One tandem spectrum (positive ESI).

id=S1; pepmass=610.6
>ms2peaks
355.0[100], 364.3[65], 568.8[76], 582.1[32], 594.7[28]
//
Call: Reads as inorganic or metal-containing ion. It comes off at 2536 s. Energy setting: 35.

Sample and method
MS platform: LTQ-FT (Thermo Fisher Scientific)
Sample: blank injection
Data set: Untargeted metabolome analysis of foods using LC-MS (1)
